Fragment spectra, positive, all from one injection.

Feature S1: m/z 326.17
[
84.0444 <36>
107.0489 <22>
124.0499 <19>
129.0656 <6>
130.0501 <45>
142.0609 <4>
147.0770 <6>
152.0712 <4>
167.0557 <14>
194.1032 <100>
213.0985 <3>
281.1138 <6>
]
By mass alone: 147.0770 C5H11N2O3+, 130.0501 C5H8NO3+, 129.0656 C5H9N2O2+, 107.0489 C7H7O+, 84.0444 C4H6NO+. Often a marker: 84.0444 (glutamate or glutamine fragment); isomers are possible. No formula scored well. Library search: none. tR 8.6 min.

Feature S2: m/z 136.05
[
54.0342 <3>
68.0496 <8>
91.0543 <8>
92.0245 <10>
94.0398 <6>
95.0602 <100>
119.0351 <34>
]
By mass alone: 94.0398 C4H4N3+, 92.0245 C4H2N3+, 91.0543 C7H7+, 68.0496 C4H6N+. No formula scored well. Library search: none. tR 8.6 min.

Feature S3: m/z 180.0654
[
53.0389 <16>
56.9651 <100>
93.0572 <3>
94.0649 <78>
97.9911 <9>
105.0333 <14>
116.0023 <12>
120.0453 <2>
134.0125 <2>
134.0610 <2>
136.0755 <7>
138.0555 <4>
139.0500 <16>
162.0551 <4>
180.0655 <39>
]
By mass alone: 139.0500 C6H7N2O2+, 136.0755 C8H10NO+, 94.0649 C6H8N+, 53.0389 C4H5+. No formula scored well. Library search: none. tR 8.6 min.

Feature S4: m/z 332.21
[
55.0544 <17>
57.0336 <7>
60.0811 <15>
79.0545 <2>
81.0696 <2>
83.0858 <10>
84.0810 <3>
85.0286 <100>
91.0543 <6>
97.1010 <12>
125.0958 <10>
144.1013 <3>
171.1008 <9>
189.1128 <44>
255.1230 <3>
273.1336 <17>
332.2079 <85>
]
By mass alone: 125.0958 C8H13O+, 97.1010 C7H13+, 91.0543 C7H7+, 85.0286 C4H5O2+, 83.0858 C6H11+, 60.0811 C3H10N+, 57.0336 C3H5O+, 55.0544 C4H7+. Often a marker: 85.0286 (the acylcarnitine marker); isomers are possible. No formula scored well. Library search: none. tR 8.6 min.

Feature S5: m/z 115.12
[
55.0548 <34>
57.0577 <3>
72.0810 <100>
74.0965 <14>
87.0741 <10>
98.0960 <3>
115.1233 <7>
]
No formula scored well. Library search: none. tR 8.6 min.

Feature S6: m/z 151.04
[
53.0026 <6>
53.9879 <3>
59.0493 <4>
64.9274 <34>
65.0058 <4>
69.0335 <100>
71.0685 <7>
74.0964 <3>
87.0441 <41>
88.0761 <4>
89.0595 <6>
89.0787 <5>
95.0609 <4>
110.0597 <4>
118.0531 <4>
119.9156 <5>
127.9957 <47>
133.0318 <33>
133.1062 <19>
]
By mass alone: 89.0595 C4H9O2+, 87.0441 C4H7O2+, 69.0335 C4H5O+. No formula scored well. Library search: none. tR 8.6 min.

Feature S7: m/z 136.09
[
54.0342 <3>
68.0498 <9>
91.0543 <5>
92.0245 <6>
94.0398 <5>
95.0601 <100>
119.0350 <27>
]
By mass alone: 91.0543 C7H7+. No formula scored well. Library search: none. tR 8.7 min.

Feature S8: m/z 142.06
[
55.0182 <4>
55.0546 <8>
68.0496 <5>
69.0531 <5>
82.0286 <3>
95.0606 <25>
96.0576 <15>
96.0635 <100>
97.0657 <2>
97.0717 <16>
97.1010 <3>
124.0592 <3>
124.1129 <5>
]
By mass alone: 95.0606 C5H7N2+. No formula scored well. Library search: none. tR 8.7 min.

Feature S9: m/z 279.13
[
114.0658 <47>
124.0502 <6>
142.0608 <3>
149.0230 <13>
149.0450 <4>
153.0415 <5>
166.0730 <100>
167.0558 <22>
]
By mass alone: 114.0658 C4H8N3O+. No formula scored well. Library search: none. tR 8.7 min.

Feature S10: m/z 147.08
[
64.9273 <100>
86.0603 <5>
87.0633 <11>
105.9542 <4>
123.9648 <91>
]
Reads as inorganic or metal-containing ion. tR 8.7 min.

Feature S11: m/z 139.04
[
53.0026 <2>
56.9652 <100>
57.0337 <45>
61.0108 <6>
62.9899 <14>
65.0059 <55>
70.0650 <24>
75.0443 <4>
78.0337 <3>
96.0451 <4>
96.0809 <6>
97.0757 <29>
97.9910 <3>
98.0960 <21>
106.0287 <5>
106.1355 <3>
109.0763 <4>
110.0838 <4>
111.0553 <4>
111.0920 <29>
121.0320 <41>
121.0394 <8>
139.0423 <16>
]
By mass alone: 57.0337 C3H5O+. No formula scored well. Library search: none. tR 8.7 min.

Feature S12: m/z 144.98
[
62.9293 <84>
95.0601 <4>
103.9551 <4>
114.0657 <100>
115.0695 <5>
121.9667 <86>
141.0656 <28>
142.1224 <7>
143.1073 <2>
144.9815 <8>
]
Reads as inorganic or metal-containing ion. A better scan would help confirm this. tR 8.7 min.

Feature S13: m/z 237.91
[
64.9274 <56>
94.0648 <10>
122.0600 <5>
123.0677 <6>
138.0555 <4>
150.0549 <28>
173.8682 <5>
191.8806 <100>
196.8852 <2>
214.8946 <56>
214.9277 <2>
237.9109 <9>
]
Reads as inorganic or metal-containing ion. tR 8.7 min.

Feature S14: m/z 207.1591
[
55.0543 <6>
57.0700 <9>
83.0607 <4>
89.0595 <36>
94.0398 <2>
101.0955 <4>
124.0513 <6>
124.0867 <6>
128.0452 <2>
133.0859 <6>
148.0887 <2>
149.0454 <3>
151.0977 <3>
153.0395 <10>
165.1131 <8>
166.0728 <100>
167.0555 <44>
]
By mass alone: 133.0859 C6H13O3+, 124.0867 C6H10N3+, 89.0595 C4H9O2+, 57.0700 C4H9+. Often a marker: 89.0595 (polyethylene glycol unit); isomers are possible. No formula scored well. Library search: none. tR 8.7 min.

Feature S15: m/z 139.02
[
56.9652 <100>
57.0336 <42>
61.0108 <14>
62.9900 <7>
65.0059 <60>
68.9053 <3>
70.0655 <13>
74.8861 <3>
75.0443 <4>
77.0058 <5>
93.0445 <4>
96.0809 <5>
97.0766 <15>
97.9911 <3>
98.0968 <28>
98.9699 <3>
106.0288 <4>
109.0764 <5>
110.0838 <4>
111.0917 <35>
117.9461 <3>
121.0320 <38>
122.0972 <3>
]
No formula scored well. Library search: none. tR 8.7 min.

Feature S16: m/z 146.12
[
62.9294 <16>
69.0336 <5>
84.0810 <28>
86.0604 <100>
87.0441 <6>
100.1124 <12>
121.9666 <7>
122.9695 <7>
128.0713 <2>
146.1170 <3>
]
No formula scored well. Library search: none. tR 8.7 min.

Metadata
Organism or sample type: Homo sapiens
MS platform: Q Exactive
Study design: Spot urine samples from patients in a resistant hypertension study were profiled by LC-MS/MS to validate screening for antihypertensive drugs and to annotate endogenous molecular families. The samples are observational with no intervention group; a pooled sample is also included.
Sample metadata: smoking: NonSmoker; method: pHILIC, Q Exactive, positive mode MS/MS; material: urine; clinical group: resistant hypertension patients; extract: chloroform/methanol/water (1:3:1)
Dataset: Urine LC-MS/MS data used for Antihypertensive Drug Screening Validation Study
